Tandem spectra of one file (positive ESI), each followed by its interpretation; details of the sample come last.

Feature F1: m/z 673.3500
136.0699: 5; 187.1077: 5; 189.0838: 6 <C5H14N2NaO4+>; 215.1348: 7 <C8H20N2NaO3+>; 225.0881: 6; 227.1038: 6; 229.1510: 13 <C9H22N2NaO3+>; 230.1184: 5; 242.1503: 5 <C14H21NNaO+>; 244.1288: 15; 266.1087: 5; 283.1603: 5; 335.1716: 5 <C19H24N2NaO2+>; 343.1611: 6; 365.1801: 5; 366.1852: 6; 402.2373: 9; 411.2218: 5; 417.2209: 5; 448.2374: 5; 462.2294: 14 <C20H33N5NaO6+>; 545.2968: 19; 546.2974: 5; 591.2607: 5; 628.3292: 14 <C30H47N5NaO8+>; 629.3381: 6 <C30H48N5NaO8+•>; 670.3185: 5; 673.3526: 100 <precursor>
Annotation: Best ion formula, uncertain: C31H50N6NaO9+. A better scan would help confirm this. Confidence 0.73. It comes off at 410 s.

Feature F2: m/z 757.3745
199.1063: 28 <C9H15N2O3+>; 200.1067: 3; 212.1035: 2; 217.1306: 3; 227.1028: 59 <C11H11N6+>; 228.1025: 6; 229.1181: 16; 230.1179: 3; 244.1252: 2; 245.1295: 5; 247.1309: 9 <C15H19O3+>; 248.1290: 3; 267.1341: 53 <C14H15N6+>; 268.1367: 7; 269.1371: 2; 326.1692: 8 <C15H24N3O5+>; 327.1757: 3; 344.1802: 100 <C15H26N3O6+>; 345.1863: 20; 346.1836: 3; 386.2069: 3; 414.1992: 9; 415.2071: 3; 511.2574: 2; 588.2969: 2
Annotation: Best ion formula, uncertain: C37H53N6O11+. Confidence 0.78. It comes off at 412 s.

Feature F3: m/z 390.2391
105.0688: 4; 117.0576: 2; 120.0791: 15; 121.0833: 5; 129.0676: 2; 130.0617: 4; 131.0720: 5; 132.0796: 22 <C9H10N+>; 133.0867: 2; 134.0951: 3; 149.0250: 3; 152.0656: 2; 159.1007: 2; 174.1277: 2; 188.0701: 2; 188.1434: 100 <C13H18N+>; 189.1475: 10; 217.1718: 3; 231.1483: 16 <C14H19N2O+>; 232.1504: 2; 243.1642: 2; 245.1650: 21; 277.1541: 29 <C15H21N2O3+>; 278.1531: 3
Annotation: Best ion formula, uncertain: C21H32N3O4+. Confidence 0.78. It comes off at 396 s.

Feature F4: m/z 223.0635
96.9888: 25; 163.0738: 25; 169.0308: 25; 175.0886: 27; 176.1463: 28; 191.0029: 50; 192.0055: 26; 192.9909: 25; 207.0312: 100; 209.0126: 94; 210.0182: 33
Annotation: Reads as metal adduct ion. Confidence 0.67. It comes off at 415 s.

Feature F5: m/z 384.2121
114.0944: 6; 132.0801: 4; 133.0754: 3; 142.0841: 8; 148.0803: 3; 155.0805: 9 <C7H11N2O2+>; 156.0639: 4; 165.0634: 3; 169.1320: 9 <C9H17N2O+>; 170.0828: 10 <C11H10N2+•>; 175.1235: 5; 181.0580: 5; 182.0462: 5; 191.0322: 5 <C10H7O4+>; 192.0619: 4; 197.0670: 4; 215.1385: 100 <C10H19N2O3+>; 216.1454: 10; 222.0897: 3; 224.0714: 4; 226.1165: 4; 230.1382: 4; 239.1366: 11; 250.1062: 7 <C13H16NO4+>; 259.0089: 4; 267.1333: 24 <C13H19N2O4+>; 268.1363: 7; 336.1596: 4
Annotation: C18H30N3O6+; most likely C18H29N3O6 as [M+H]+. No structure assigned. Confidence 0.89. It comes off at 386 s.

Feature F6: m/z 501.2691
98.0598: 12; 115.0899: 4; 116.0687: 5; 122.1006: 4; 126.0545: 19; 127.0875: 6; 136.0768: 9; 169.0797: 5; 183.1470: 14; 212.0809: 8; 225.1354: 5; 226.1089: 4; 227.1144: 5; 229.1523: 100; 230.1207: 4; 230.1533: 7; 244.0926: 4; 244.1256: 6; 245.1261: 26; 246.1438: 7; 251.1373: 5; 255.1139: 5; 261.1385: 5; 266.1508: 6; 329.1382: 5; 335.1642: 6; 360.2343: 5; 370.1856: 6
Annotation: Best ion formula, uncertain: C26H37N4O6+. A better scan would help confirm this. Much of the strong signal is not assigned to this ion. It comes off at 371 s.

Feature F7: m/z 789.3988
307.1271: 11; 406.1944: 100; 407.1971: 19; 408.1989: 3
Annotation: Best ion formula, uncertain: C36H58N6NaO12+. Confidence 0.51. It comes off at 388 s.

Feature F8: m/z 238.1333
106.0525: 6; 117.0538: 6; 118.0685: 5; 119.0794: 5; 120.0673: 13 <C7H8N2+•>; 121.0753: 100 <C7H9N2+>; 122.0741: 12; 129.0665: 8; 130.0644: 22 <C9H8N+>; 137.0610: 5; 139.0852: 30; 145.0743: 9; 146.0871: 6; 152.1044: 5; 154.0678: 8; 163.1435: 5; 176.1009: 5; 190.1591: 5; 191.1471: 5; 192.9215: 5; 194.1047: 4; 196.0905: 4; 198.1045: 7; 206.0847: 7; 209.1033: 8; 222.1114: 11; 223.1117: 12; 238.1338: 94 <precursor>
Annotation: C15H16N3+; most likely C15H15N3 as [M+H]+. No structure assigned. Confidence 0.82. It comes off at 407 s.

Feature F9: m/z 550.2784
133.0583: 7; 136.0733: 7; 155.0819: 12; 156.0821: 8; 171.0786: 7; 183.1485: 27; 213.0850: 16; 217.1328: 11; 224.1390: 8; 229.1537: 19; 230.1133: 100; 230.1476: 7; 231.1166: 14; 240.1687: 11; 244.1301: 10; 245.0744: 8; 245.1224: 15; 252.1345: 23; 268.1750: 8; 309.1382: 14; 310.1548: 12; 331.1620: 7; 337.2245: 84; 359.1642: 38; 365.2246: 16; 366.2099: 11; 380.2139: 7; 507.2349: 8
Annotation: No annotation. It comes off at 400 s.

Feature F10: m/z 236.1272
103.0571: 11; 120.0806: 100 <C8H10N+>; 121.0833: 12; 161.0788: 5; 166.0828: 9; 189.1025: 5; 190.9189: 6; 191.0878: 7; 208.0727: 6; 208.9424: 8
Annotation: C13H18NO3+; most likely C13H17NO3 as [M+H]+. No structure assigned. A better scan would help confirm this. Confidence 0.77. It comes off at 403 s.
Chance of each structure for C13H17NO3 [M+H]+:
  Phe-C4:0, CCCC(=O)NC(Cc1ccccc1)C(=O)O, p=0.34
  2-(2-methylpropanoylamino)-3-phenylpropanoic acid, CC(C)C(=O)NC(Cc1ccccc1)C(=O)O, p=0.03
  other, p=0.63

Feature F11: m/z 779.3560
187.1478: 2 <C14H19+>; 199.1083: 3 <C12H16NaO+>; 215.1343: 2; 225.1277: 3; 227.1015: 4; 229.1602: 2; 241.0757: 3; 244.1275: 6 <C10H18N3O4+>; 245.1110: 5; 259.0892: 3; 268.1367: 2; 276.1217: 2; 278.0661: 3 <C14H8N5O2+>; 284.1232: 2; 290.1438: 2 <C10H20N5O5+>; 340.1530: 3; 344.1854: 3; 358.1957: 2; 361.1797: 2; 472.2412: 2; 511.2223: 3; 551.2452: 3; 610.2753: 3; 611.2846: 3; 680.2870: 49; 681.2921: 11; 682.2852: 2; 779.3572: 100 <precursor>
Annotation: Best ion formula, uncertain: C37H52N6NaO11+. This ion alone may not settle the call. Confidence 0.77. It comes off at 413 s.

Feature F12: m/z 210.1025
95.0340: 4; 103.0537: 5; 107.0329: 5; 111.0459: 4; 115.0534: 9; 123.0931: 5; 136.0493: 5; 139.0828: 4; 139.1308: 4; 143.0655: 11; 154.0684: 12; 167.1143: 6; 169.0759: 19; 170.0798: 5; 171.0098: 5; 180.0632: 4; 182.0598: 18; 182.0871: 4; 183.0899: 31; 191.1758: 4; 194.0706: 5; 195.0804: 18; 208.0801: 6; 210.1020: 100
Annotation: Best ion formula, uncertain: C13H12N3+. It comes off at 413 s.

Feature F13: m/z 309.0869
120.0796: 3; 205.0727: 3; 206.0834: 15 <C14H10N2+•>; 207.0894: 7; 217.0754: 2; 234.0763: 2; 235.0853: 6 <C15H11N2O+>; 263.0812: 100 <C16H11N2O2+>; 264.0838: 17; 281.0914: 11 <C16H13N2O3+>; 309.0888: 6 <precursor>
Annotation: [M+H]+ of C17H12N2O4, probably Flazin, O=C(O)c1cc2c([nH]c3ccccc32)c(-c2ccc(CO)o2)n1. Likely class: Harmala alkaloids. Confidence 0.81. It comes off at 378 s.
Chance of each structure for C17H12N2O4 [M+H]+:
  Flazin, O=C(O)c1cc2c([nH]c3ccccc32)c(-c2ccc(CO)o2)n1, p=0.81
  other, p=0.19

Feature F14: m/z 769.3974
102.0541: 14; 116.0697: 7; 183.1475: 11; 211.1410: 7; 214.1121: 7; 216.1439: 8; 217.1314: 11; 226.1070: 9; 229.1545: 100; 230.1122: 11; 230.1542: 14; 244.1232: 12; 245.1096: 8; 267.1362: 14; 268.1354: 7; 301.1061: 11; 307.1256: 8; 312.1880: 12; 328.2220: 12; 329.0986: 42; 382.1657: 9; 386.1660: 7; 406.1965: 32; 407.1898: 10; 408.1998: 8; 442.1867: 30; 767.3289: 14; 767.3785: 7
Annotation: By mass alone: 116.0697 C5H10NO2+, 102.0541 C4H8NO2+. It comes off at 385 s.

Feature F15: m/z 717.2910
102.0521: 24; 130.0460: 15; 185.0918: 11 <C8H13N2O3+>; 195.0745: 12 <C7H9N5O2+•>; 197.1326: 20 <C15H17+>; 213.0862: 34 <C9H13N2O4+>; 217.0803: 10 <C8H13N2O5+>; 225.1224: 29 <C11H17N2O3+>; 227.0654: 16 <C9H11N2O5+>; 227.1025: 14; 229.1501: 15; 241.0797: 29; 243.1363: 34 <C16H19O2+>; 245.0763: 100; 259.0933: 46 <C11H11N6O2+>; 260.0966: 11; 296.1255: 11; 324.1143: 29 <C9H18N5O8+>; 326.1699: 23 <C15H24N3O5+>; 338.0970: 15 <C14H16N3O7+>; 342.1304: 20; 354.1715: 20; 355.1674: 14 <C25H23O2+>; 411.1488: 15; 439.1491: 16 <C11H27N4O14+>; 457.1548: 49; 458.1625: 13 <C20H28NO11+>; 483.2144: 41
Annotation: C29H45N6O15+; most likely C29H44N6O15 as [M+H]+. No structure assigned. A better scan would help confirm this. Confidence 0.74. It comes off at 403 s.

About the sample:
Acquired on: maXis
This injection: extract: methanol-water (4:1); medium: BHI broth, anaerobic; time: day 9; run type: medium control
Dataset: C.acnes and S.aureus BHI coculture
Keywords: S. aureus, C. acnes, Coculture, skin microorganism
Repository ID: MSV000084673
